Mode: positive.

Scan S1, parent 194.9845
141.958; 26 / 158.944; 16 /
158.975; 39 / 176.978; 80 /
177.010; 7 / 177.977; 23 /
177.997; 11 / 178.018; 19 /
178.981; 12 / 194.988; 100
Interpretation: Likely inorganic or metal-containing ion. Confidence 0.80. RT 2.0 min.

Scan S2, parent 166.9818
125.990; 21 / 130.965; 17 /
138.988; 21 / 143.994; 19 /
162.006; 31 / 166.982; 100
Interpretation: Likely inorganic or metal-containing ion. A better scan would help confirm this. Confidence 0.71. RT 1.0 min.

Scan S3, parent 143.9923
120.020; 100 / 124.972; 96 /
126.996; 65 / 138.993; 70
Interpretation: Likely inorganic or metal-containing ion. A better scan would help confirm this. Confidence 0.63. RT 1.5 min.

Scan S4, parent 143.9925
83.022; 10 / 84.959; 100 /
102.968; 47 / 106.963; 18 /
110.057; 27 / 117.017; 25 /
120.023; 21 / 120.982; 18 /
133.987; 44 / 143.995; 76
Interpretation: Likely inorganic or metal-containing ion. A better scan would help confirm this. Confidence 0.57. RT 1.9 min.

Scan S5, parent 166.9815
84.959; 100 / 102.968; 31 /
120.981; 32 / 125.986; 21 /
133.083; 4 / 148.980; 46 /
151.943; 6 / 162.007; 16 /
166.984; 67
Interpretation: Likely inorganic or metal-containing ion. Confidence 0.80. RT 1.6 min.

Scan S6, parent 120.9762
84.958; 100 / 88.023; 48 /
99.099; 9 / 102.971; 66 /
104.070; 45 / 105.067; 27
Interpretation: Likely inorganic or metal-containing ion. Confidence 0.80. RT 2.1 min.

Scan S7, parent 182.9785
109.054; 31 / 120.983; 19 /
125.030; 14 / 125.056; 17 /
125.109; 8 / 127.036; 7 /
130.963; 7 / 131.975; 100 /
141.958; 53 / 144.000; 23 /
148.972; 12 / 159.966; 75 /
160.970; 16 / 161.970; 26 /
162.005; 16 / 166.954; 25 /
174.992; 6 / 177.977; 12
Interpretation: Likely inorganic or metal-containing ion. A better scan would help confirm this. Confidence 0.78. RT 1.2 min.

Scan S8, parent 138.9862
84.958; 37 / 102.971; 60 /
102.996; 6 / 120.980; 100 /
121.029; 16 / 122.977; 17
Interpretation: Likely inorganic or metal-containing ion. A better scan would help confirm this. Confidence 0.78. RT 1.5 min.

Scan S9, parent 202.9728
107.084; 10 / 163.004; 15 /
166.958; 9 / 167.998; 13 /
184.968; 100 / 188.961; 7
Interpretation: Likely inorganic or metal-containing ion. A better scan would help confirm this. Confidence 0.76. RT 1.6 min.

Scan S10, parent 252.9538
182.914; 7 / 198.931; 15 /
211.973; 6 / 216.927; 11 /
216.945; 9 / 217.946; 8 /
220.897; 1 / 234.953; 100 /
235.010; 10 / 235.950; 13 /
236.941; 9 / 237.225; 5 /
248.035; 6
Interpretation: Likely inorganic or metal-containing ion. Confidence 0.80. RT 1.4 min.

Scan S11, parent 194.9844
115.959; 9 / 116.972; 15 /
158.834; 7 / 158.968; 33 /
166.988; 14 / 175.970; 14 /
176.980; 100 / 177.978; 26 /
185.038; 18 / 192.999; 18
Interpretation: Likely inorganic or metal-containing ion. Confidence 0.80. RT 1.1 min.

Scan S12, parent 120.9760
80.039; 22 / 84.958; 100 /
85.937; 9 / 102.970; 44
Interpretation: Likely inorganic or metal-containing ion. A better scan would help confirm this. Confidence 0.64. RT 0.8 min.

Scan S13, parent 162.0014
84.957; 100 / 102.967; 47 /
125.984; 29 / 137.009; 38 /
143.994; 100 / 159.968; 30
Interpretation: Likely inorganic or metal-containing ion. A better scan would help confirm this. Confidence 0.78. RT 1.5 min.

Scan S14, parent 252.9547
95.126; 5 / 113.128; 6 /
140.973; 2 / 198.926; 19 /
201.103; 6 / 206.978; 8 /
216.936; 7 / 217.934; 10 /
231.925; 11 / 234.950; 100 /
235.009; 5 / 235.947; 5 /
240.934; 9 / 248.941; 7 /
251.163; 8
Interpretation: Likely inorganic or metal-containing ion. Confidence 0.80. RT 0.8 min.

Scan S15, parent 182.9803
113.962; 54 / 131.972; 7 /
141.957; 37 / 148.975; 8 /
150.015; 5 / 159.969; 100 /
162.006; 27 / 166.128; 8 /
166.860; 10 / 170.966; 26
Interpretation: Likely inorganic or metal-containing ion. Confidence 0.80. RT 1.9 min.

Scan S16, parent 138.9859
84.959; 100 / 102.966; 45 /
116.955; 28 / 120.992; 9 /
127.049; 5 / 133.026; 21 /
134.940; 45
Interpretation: Likely inorganic or metal-containing ion. Confidence 0.80. RT 0.9 min.

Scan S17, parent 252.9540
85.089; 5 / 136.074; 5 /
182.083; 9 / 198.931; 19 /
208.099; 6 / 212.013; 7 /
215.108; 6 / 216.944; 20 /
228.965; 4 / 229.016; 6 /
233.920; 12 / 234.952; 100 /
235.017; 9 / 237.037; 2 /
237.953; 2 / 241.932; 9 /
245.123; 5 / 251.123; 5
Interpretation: Likely inorganic or metal-containing ion. Confidence 0.80. RT 2.0 min.

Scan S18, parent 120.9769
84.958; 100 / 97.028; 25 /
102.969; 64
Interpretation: Likely inorganic or metal-containing ion. Confidence 0.80. RT 1.4 min.

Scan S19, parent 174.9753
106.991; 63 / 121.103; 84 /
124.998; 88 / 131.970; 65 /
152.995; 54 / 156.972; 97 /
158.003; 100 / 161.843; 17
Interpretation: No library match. No confident formula. Neutral losses: HNCO to 131.970. RT 1.6 min.

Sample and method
Organism: Homo sapiens
Instrument: maXis
Sample metadata: extract: ethanol-water 1:1; method: C18 reverse phase, ESI positive, maXis; clinical group: healthy; material: facial skin swab
Study: Shiseido skin samples
